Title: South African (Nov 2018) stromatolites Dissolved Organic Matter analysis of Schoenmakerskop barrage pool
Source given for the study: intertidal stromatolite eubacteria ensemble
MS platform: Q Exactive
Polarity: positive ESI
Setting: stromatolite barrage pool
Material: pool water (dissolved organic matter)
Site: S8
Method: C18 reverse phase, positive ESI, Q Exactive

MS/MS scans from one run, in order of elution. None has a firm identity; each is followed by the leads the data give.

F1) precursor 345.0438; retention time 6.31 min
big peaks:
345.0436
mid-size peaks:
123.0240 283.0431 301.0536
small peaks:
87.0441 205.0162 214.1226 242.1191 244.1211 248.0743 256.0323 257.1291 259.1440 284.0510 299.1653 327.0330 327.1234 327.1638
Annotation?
Likely formula C17H10ClFN2O3 ([M+H]+, ion C17H11ClFN2O3+). Confidence 0.73.
Possible structures for C17H10ClFN2O3 [M+H]+ (probability): 6% O=C(c1ccccc1F)c1cc(Cl)ccc1-n1cncc1C(=O)O (in silico) | 5% O=C(c1ccccc1F)c1cc(Cl)ccc1-n1ccnc1C(=O)O (in silico) | 89% something else
Assigned peaks: 345.0436 C17H11ClFN2O3+ precursor | 327.0330 C17H9ClFN2O2+ (H2O lost) | 301.0536 C16H11ClFN2O+ (CO2 lost) | 284.0510 C16H10ClFN2+• | 283.0431 C16H9ClFN2+ (CH2O3 lost) | 256.0323 C15H8ClFN+ (C2H3NO3 lost) | 248.0743 C16H9FN2+• | 205.0162 C10H6ClN2O+ (C7H5FO2 lost) | 123.0240 C7H4FO+

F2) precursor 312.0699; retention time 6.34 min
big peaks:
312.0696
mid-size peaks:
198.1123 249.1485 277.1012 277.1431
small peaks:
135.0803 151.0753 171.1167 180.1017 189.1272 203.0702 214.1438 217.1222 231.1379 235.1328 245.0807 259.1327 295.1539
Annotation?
Best ion formula, uncertain: C17H12ClFN3+.

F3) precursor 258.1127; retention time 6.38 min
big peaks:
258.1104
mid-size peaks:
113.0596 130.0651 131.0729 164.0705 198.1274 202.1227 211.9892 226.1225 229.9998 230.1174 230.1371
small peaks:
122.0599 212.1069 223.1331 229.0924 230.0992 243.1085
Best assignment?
Mass differences fit CO to 230.1174, CH2O2 to 212.1069. Small ions: 130.0651 C9H8N+, 122.0599 C7H8NO+, 113.0596 C6H9O2+. Commonly read as 130.0651 (indole methylene), though other structures fit.

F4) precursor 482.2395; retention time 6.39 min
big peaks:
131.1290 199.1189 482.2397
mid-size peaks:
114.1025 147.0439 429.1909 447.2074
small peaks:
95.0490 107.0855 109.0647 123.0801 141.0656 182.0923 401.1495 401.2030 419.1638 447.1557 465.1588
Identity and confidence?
Composition C24H36NO9+; not identified further. This scan alone may not settle the call.

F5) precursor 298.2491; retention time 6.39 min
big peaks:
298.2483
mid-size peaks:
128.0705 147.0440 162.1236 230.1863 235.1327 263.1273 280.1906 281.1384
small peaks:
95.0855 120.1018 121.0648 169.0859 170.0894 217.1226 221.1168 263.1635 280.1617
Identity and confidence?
Mass differences fit C5H8 to 230.1863. Small ions: 162.1236 C6H16N3O2+, 128.0705 C6H10NO2+, 120.1018 C5H14NO2+, 95.0855 C7H11+.

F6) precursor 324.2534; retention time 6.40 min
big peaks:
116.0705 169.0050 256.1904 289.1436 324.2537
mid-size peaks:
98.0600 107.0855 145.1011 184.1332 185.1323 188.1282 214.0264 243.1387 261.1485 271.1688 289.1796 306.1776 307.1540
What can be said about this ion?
Best ion formula, uncertain: C19H34NO3+. Another ion of the same compound would help confirm this. Confidence 0.89.
Assigned peaks: 324.2537 C19H34NO3+ precursor | 256.1904 C14H26NO3+ (C5H8 lost) | 188.1282 C9H18NO3+ (C10H16 lost) | 184.1332 C10H18NO2+ (C9H16O lost) | 145.1011 C11H13+ (C8H21NO3 lost) | 116.0705 C5H10NO2+ | 107.0855 C8H11+ | 98.0600 C5H8NO+

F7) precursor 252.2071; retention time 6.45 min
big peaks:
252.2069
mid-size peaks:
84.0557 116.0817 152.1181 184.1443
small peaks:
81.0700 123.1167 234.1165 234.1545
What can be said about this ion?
Formula candidates: C14H26N3O+, score 0.51. Top candidate: [M+H]+ of C14H25N3O. Under C14H26N3O+: peaks explained: 184.1443 C9H18N3O+, 152.1181 C8H14N3+, 123.1167 C9H15+, 116.0817 C4H10N3O+, 84.0557 C3H6N3+. Mass differences fit C5H8 to 184.1443.

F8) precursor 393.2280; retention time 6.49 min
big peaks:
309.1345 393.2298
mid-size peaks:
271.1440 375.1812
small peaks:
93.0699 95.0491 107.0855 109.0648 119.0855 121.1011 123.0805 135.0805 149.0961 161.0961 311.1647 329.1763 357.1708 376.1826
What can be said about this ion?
Small ions: 149.0961 C10H13O+, 135.0805 C9H11O+, 123.0805 C8H11O+, 119.0855 C9H11+, 109.0648 C7H9O+, 107.0855 C8H11+, 95.0491 C6H7O+, 93.0699 C7H9+.

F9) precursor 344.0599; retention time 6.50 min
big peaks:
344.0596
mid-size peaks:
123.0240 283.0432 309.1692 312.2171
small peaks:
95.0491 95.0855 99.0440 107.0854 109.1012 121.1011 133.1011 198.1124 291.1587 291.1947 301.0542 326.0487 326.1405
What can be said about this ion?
Mass differences fit H2O to 326.0487, HNCO to 301.0542. Small ions: 109.1012 C8H13+, 107.0854 C8H11+, 99.0440 C5H7O2+, 95.0855 C7H11+, 95.0491 C6H7O+.

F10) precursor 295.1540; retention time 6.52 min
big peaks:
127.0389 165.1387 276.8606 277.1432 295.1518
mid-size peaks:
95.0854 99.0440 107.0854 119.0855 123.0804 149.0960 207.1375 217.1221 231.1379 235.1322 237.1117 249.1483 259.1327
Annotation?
Mass differences fit H2O to 277.1432, 2 H2O to 259.1327, C2H4O2 to 235.1322, CH2O2 + H2O to 231.1379. Small ions: 165.1387 C10H17N2+, 149.0960 C10H13O+, 127.0389 C6H7O3+, 123.0804 C8H11O+, 119.0855 C9H11+, 107.0854 C8H11+, 99.0440 C5H7O2+, 95.0854 C7H11+.

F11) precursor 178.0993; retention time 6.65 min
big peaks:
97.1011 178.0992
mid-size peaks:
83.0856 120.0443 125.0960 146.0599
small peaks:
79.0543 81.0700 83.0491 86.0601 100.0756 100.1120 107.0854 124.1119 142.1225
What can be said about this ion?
Tentatively 8-chlorooctanamide, NC(=O)CCCCCCCCl (C8H16ClNO, [M+H]+). Class: Fatty Acyls. Confidence 0.64.
Possible structures for C8H16ClNO [M+H]+ (probability): 64% 8-chlorooctanamide, NC(=O)CCCCCCCCl | 36% something else
Assigned peaks: 178.0992 C8H17ClNO+ precursor | 142.1225 C8H16NO+ (HCl lost) | 100.1120 C6H14N+ (C2H3ClO lost) | 100.0756 C5H10NO+ (C3H7Cl lost) | 97.1011 C7H13+ (CH4ClNO lost) | 86.0601 C4H8NO+ (C4H9Cl lost) | 83.0856 C6H11+ (C2H6ClNO lost) | 81.0700 C6H9+ (C2H8ClNO lost) | 79.0543 C6H7+ (C2H10ClNO lost)

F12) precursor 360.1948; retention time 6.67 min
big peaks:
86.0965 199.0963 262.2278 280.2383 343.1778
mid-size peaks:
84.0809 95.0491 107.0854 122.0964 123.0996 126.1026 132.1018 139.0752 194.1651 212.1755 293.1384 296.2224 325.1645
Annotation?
Best ion formula, uncertain: C16H30N3O4S+. This spectrum alone may not be enough to confirm it. Confidence 0.57.
Possible structures for C16H29N3O4S [M+H]+ (probability): 8% Met-Pro-Ile, CCC(C)C(NC(=O)C1CCCN1C(=O)C(N)CCSC)C(=O)O | 8% Met-Pro-Leu, CSCCC(N)C(=O)N1CCCC1C(=O)NC(CC(C)C)C(=O)O | 84% something else
Assigned peaks: 280.2383 C16H30N3O+ (SO3 lost) | 262.2278 C16H28N3+ (H2O4S lost) | 212.1755 C11H22N3O+ (C5H8O3S lost) | 199.0963 C10H15O4+ (C6H15N3S lost) | 194.1651 C11H20N3+ (C5H10O4S lost) | 139.0752 C8H11O2+ | 132.1018 C6H14NO2+ | 126.1026 C6H12N3+ | 122.0964 C8H12N+ | 107.0854 C8H11+ | 95.0491 C6H7O+ | 86.0965 C5H12N+ | 84.0809 C5H10N+

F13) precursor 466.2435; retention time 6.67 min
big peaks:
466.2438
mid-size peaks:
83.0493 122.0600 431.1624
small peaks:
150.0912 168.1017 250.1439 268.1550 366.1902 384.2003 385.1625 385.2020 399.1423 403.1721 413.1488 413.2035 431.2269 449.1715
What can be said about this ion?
Best ion formula, uncertain: C24H36NO8+. Confidence 0.80.
Assigned peaks: 466.2438 C24H36NO8+ precursor | 413.2035 C20H31NO8+• | 385.2020 C23H29O5+ (CH7NO3 lost) | 384.2003 C19H30NO7+ (C5H6O lost) | 366.1902 C19H28NO6+ (C5H8O2 lost) | 268.1550 C14H22NO4+ (C10H14O4 lost) | 250.1439 C14H20NO3+ | 168.1017 C9H14NO2+ | 150.0912 C9H12NO+ | 122.0600 C7H8NO+ | 83.0493 C5H7O+

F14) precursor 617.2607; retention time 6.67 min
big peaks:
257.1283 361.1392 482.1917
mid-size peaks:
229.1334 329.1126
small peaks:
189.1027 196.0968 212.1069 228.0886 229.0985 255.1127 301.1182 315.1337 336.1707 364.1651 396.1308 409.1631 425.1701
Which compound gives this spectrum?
Likely formula C33H36N4O8 ([M+H]+, ion C33H37N4O8+). Class: Tetrapyrroles and derivatives. Confidence 0.82.
Assigned peaks: 482.1917 C25H28N3O7+ (C8H9NO lost) | 425.1701 C23H25N2O6+ (C10H12N2O2 lost) | 364.1651 C21H22N3O3+ | 361.1392 C18H21N2O6+ | 336.1707 C20H22N3O2+ | 329.1126 C17H17N2O5+ | 315.1337 C17H19N2O4+ | 301.1182 C16H17N2O4+ | 257.1283 C15H17N2O2+ | 255.1127 C15H15N2O2+ | 229.1334 C14H17N2O+ | 196.0968 C10H14NO3+ | 189.1027 C11H13N2O+

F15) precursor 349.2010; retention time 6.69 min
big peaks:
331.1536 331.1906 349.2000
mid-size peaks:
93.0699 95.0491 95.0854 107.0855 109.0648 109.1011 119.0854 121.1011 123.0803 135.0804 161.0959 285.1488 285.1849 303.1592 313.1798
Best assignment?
Likely formula C20H28O5 ([M+H]+, ion C20H29O5+). Confidence 0.84.
Assigned peaks: 349.2000 C20H29O5+ precursor | 331.1906 C20H27O4+ (H2O lost) | 313.1798 C20H25O3+ (2 H2O lost) | 303.1592 C18H23O4+ (C2H6O lost) | 285.1849 C19H25O2+ (CH2O2 + H2O lost) | 285.1488 C18H21O3+ (C2H8O2 lost) | 161.0959 C11H13O+ (C9H16O4 lost) | 135.0804 C9H11O+ | 123.0803 C8H11O+ | 119.0854 C9H11+ | 109.1011 C8H13+ | 109.0648 C7H9O+ | 107.0855 C8H11+ | 95.0854 C7H11+ | 95.0491 C6H7O+ | 93.0699 C7H9+

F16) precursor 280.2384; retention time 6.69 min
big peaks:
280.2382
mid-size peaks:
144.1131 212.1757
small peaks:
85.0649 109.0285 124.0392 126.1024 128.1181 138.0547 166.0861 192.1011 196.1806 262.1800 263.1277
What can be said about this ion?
Formula candidates: C16H30N3O+, score 0.64. Top candidate: [M+H]+ of C16H29N3O. Under C16H30N3O+: assigned ions: 212.1757 C11H22N3O+, 196.1806 C11H22N3+, 144.1131 C6H14N3O+, 128.1181 C6H14N3+, 126.1024 C6H12N3+, 85.0649 C5H9O+. Mass differences fit C5H8 to 212.1757.

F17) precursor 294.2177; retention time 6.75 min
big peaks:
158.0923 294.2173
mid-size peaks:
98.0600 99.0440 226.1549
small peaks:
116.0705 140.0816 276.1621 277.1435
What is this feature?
Formula candidates: C16H28N3O2+, score 0.56. Under C16H28N3O2+: peaks explained: 226.1549 C11H20N3O2+, 158.0923 C6H12N3O2+, 140.0816 C6H10N3O+, 116.0705 C5H10NO2+, 99.0440 C5H7O2+, 98.0600 C5H8NO+. Mass differences fit C5H8 to 226.1549.

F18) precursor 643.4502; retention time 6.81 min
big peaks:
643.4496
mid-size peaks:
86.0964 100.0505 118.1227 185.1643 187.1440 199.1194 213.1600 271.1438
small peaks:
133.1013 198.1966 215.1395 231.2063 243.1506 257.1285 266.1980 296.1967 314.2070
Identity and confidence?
Small ions: 118.1227 C6H16NO+, 100.0505 C3H6N3O+, 86.0964 C5H12N+. Commonly read as 86.0964 (leucine or isoleucine immonium), though other structures fit.

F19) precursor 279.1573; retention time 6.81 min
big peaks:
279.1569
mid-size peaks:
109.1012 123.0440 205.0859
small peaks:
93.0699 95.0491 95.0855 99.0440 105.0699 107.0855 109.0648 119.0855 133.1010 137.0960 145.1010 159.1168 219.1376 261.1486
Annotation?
Best ion formula, uncertain: C14H24NaO4+. Another ion of the same compound would help confirm this. Confidence 0.86.
Assigned peaks: 279.1569 C14H24NaO4+ precursor | 219.1376 C14H19O2+ (H5NaO2 lost) | 159.1168 C12H15+ (C2H9NaO4 lost) | 145.1010 C11H13+ (C3H11NaO4 lost) | 137.0960 C9H13O+ (C5H11NaO3 lost) | 123.0440 C7H7O2+ (C7H17NaO2 lost) | 119.0855 C9H11+ (C5H13NaO4 lost) | 109.1012 C8H13+ (C6H11NaO4 lost) | 109.0648 C7H9O+ (C7H15NaO3 lost) | 107.0855 C8H11+ (C6H13NaO4 lost) | 105.0699 C8H9+ (C6H15NaO4 lost) | 99.0440 C5H7O2+ (C9H17NaO2 lost) | 95.0855 C7H11+ (C7H13NaO4 lost) | 95.0491 C6H7O+ (C8H17NaO3 lost) | 93.0699 C7H9+ (C7H15NaO4 lost)

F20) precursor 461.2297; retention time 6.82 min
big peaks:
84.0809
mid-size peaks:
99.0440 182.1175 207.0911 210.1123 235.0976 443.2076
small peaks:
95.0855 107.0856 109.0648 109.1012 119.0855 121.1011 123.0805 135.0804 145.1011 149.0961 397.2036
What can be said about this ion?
Tentatively O=CCCCC(=O)NC1(C(=O)NCc2ccc(-c3ccccc3-c3nn[nH]n3)cc2)CCCC1 or a related isomer (C25H28N6O3, [M+H]+). Confidence 0.51.
Assigned peaks: 235.0976 C14H11N4+ | 210.1123 C11H16NO3+ | 207.0911 C14H11N2+ | 182.1175 C10H16NO2+ | 149.0961 C10H13O+ | 145.1011 C11H13+ | 135.0804 C9H11O+ | 123.0805 C8H11O+ | 119.0855 C9H11+ | 109.1012 C8H13+ | 109.0648 C7H9O+ | 107.0856 C8H11+ | 99.0440 C5H7O2+ | 95.0855 C7H11+ | 84.0809 C5H10N+

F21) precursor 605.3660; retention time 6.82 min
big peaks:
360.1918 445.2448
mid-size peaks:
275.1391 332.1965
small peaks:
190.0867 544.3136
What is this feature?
Best ion formula, uncertain: C30H49N6O7+. Confidence 0.58.
Assigned peaks: 544.3136 C28H42N5O6+ (C2H7NO lost) | 445.2448 C23H33N4O5+ (C7H16N2O2 lost) | 360.1918 C19H26N3O4+ | 332.1965 C18H26N3O3+ | 275.1391 C15H19N2O3+

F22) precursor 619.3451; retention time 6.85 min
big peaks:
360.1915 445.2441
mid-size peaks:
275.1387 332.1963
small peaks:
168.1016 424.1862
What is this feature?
Best ion formula, uncertain: C30H47N6O8+. Confidence 0.61.
Assigned peaks: 445.2441 C23H33N4O5+ (C7H14N2O3 lost) | 360.1915 C19H26N3O4+ | 332.1963 C18H26N3O3+ | 275.1387 C15H19N2O3+ | 168.1016 C9H14NO2+

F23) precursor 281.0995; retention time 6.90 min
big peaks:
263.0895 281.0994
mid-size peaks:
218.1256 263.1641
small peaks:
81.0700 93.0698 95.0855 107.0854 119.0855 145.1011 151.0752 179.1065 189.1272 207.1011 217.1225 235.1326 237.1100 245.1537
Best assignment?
Likely formula C12H18O6 ([M+Na]+, ion C12H18NaO6+). Confidence 0.90.
Assigned peaks: 281.0994 C12H18NaO6+ precursor | 263.0895 C12H16NaO5+ (H2O lost) | 237.1100 C11H18NaO4+ (CO2 lost) | 207.1011 C12H15O3+ (H3NaO3 lost) | 179.1065 C11H15O2+ (CH3NaO4 lost) | 151.0752 C9H11O2+ (C3H7NaO4 lost) | 145.1011 C11H13+ (CH5NaO6 lost) | 119.0855 C9H11+ (C3H7NaO6 lost) | 107.0854 C8H11+ (C4H7NaO6 lost) | 95.0855 C7H11+ (C5H7NaO6 lost) | 93.0698 C7H9+ (C5H9NaO6 lost) | 81.0700 C6H9+

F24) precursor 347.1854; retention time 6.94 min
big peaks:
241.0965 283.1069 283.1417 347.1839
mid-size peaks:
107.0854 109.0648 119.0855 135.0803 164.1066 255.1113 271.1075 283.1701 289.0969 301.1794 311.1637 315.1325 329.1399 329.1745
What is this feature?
Composition C20H27O5+; not identified further. Confidence 0.99.
Assigned peaks: 347.1839 C20H27O5+ precursor | 329.1745 C20H25O4+ (H2O lost) | 311.1637 C20H23O3+ (2 H2O lost) | 301.1794 C19H25O3+ (CH2O2 lost) | 283.1701 C19H23O2+ (CH2O2 + H2O lost) | 135.0803 C9H11O+ | 119.0855 C9H11+ | 109.0648 C7H9O+ | 107.0854 C8H11+

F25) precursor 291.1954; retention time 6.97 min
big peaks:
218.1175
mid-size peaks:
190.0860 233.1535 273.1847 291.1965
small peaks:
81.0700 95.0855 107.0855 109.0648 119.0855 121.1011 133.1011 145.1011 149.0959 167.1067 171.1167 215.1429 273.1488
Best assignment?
Composition C18H27O3+; not identified further. Some main peaks are unassigned, so the spectrum may be mixed.
